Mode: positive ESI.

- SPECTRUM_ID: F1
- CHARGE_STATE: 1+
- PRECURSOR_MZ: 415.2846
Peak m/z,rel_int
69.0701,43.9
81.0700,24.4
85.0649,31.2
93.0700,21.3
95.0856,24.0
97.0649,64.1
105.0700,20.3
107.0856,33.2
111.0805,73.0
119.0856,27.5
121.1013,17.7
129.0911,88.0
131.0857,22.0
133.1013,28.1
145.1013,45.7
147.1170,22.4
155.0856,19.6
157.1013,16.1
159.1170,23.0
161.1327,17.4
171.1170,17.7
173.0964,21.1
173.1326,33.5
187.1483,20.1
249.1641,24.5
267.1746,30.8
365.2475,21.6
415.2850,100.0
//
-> By mass alone: 173.1326 C13H17+, 171.1170 C13H15+, 161.1327 C12H17+, 159.1170 C12H15+, 157.1013 C12H13+, 155.0856 C12H11+, 147.1170 C11H15+, 145.1013 C11H13+, 133.1013 C10H13+, 131.0857 C10H11+, 129.0911 C7H13O2+, 121.1013 C9H13+, 119.0856 C9H11+, 111.0805 C7H11O+, 107.0856 C8H11+, 105.0700 C8H9+, 97.0649 C6H9O+, 95.0856 C7H11+, 93.0700 C7H9+, 85.0649 C5H9O+, 81.0700 C6H9+, 69.0701 C5H9+. tR 5.2 min.

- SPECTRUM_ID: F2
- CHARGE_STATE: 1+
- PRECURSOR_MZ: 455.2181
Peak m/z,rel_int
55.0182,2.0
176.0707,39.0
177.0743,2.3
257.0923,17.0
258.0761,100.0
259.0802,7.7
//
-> Ion formula probably C25H31N2O6+. Estimated probability 0.74. tR 5.2 min.
Assigned peaks: m/z 176.0707 C10H10NO2+ | m/z 257.0923 C14H13N2O3+ | m/z 258.0761 C14H12NO4+

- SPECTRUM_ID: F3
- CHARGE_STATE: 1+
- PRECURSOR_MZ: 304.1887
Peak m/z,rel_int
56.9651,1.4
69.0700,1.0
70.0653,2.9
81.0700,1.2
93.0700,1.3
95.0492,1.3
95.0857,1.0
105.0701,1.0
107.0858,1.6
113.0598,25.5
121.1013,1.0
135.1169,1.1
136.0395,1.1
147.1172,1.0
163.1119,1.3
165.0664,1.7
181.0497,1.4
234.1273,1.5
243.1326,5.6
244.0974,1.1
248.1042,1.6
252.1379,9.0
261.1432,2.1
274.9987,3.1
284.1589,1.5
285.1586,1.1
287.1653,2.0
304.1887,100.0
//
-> By mass alone: 113.0598 C6H9O2+, 107.0858 C8H11+, 95.0492 C6H7O+, 70.0653 C4H8N+. tR 5.2 min.

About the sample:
Organism listed for the study: Alternaria
Mass spectrometer: Q Exactive
Preparation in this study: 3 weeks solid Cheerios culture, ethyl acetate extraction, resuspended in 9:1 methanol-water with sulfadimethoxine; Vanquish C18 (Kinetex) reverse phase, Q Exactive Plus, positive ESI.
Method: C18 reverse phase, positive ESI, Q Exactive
Material: fungal culture extract
Extract: ethyl acetate
Time: 3 weeks
Data set: Chemical and Genetic Fungal Diversity
